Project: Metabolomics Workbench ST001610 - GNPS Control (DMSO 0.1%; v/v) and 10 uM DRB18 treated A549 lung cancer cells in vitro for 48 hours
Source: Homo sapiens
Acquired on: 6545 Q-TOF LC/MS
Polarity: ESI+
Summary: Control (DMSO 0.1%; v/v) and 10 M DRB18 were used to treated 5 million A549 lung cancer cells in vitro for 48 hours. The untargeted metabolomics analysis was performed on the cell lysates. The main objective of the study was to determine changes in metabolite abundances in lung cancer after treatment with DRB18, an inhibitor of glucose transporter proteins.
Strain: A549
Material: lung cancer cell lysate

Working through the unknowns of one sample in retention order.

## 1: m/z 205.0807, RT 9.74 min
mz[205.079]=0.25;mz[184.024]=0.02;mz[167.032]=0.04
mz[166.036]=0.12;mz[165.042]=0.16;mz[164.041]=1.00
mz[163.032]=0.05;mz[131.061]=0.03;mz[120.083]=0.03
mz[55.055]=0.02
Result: Ion C11H13N2S+, likely [M+H]+ of C11H12N2S; structure open. (p = 0.76).
Assigned peaks: 163.032 = C8H7N2S+; 164.041 = C8H8N2S+•; 205.079 = precursor
Candidates for C11H12N2S [M+H]+, with the chance of each: 1-methyl-2-prop-2-enylsulfanylbenzimidazole, C=CCSc1nc2ccccc2n1C 0.21; not listed 0.79

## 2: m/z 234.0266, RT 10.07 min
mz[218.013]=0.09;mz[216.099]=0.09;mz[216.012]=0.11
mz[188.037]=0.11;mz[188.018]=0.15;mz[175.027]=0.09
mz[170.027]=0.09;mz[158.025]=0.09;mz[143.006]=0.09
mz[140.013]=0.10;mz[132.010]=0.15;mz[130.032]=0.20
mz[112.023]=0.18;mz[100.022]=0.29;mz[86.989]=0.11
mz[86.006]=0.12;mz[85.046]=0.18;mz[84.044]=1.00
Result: Ion formula probably C8H12NO3S2+. (p = 0.54).
Assigned peaks: 84.044 = C4H6NO+; 86.006 = C3H4NS+; 86.989 = C3H3OS+; 100.022 = C4H6NS+; 130.032 = C5H8NOS+; 132.010 = C4H6NO2S+; 170.027 = C7H8NO2S+; 188.037 = C7H10NO3S+

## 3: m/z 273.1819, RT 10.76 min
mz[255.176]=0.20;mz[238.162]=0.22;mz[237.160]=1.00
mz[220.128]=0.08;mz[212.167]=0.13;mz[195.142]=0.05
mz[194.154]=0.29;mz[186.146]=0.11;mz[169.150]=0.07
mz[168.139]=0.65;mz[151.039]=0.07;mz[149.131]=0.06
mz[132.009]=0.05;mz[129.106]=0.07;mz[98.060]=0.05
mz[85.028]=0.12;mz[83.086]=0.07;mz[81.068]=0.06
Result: Ion formula probably C13H25N2O4+. A better scan would help confirm this. (p = 0.80).
Assigned peaks: 83.086 = C6H11+; 85.028 = C4H5O2+; 98.060 = C5H8NO+; 168.139 = C10H18NO+; 194.154 = C12H20NO+; 237.160 = C13H21N2O2+

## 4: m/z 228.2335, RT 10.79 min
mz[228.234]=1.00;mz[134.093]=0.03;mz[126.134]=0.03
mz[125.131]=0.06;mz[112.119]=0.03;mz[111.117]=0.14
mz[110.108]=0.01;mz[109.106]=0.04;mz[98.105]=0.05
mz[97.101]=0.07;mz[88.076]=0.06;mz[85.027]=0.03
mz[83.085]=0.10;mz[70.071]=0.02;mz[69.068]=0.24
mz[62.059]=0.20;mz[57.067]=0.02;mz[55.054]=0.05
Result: Ion formula probably C14H30NO+. This spectrum alone may not be enough to confirm it. (p = 0.82).
Assigned peaks: 55.054 = C4H7+; 62.059 = C2H8NO+; 83.085 = C6H11+; 88.076 = C4H10NO+; 97.101 = C7H13+; 111.117 = C8H15+; 228.234 = precursor

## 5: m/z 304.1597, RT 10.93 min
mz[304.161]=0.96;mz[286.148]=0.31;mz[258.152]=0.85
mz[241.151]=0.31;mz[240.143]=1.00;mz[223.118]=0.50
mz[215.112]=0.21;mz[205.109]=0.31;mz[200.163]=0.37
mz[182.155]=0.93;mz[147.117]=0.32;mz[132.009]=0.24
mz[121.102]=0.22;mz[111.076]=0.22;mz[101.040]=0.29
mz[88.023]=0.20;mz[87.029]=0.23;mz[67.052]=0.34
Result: Neutral losses: H2O to 286.148, CH2O2 to 258.152, CH2O2 + H2O to 240.143.

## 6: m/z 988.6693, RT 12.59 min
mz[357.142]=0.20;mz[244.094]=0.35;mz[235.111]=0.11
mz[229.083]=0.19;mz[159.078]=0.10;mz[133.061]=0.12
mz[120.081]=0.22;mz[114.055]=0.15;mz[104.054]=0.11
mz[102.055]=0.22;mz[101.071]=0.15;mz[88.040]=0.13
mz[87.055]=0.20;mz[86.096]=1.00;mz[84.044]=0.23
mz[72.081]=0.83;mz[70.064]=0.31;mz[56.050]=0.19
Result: Fragments with one fitting formula: 120.081 C8H10N+, 114.055 C5H8NO2+, 102.055 C4H8NO2+, 101.071 C4H9N2O+, 88.040 C3H6NO2+, 87.055 C3H7N2O+, 86.096 C5H12N+, 84.044 C4H6NO+, 72.081 C4H10N+, 70.064 C4H8N+, 56.050 C3H6N+.

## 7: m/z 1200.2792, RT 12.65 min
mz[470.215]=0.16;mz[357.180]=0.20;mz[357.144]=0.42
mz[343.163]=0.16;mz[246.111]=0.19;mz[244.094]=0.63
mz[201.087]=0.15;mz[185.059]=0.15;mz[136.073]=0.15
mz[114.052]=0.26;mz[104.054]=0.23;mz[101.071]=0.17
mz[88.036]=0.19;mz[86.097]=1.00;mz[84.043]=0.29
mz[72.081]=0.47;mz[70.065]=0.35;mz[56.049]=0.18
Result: Fragments with one fitting formula: 101.071 C4H9N2O+, 86.097 C5H12N+, 72.081 C4H10N+, 70.065 C4H8N+.

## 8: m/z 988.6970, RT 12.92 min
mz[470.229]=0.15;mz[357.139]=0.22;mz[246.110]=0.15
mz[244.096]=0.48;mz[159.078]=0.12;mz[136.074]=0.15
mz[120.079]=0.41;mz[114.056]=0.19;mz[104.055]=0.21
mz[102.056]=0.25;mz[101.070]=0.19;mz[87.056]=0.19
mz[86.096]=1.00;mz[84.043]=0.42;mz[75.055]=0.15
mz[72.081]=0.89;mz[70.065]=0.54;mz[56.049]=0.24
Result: Fragments with one fitting formula: 102.056 C4H8NO2+, 101.070 C4H9N2O+, 87.056 C3H7N2O+, 86.096 C5H12N+, 75.055 C2H7N2O+, 72.081 C4H10N+, 70.065 C4H8N+, 56.049 C3H6N+.
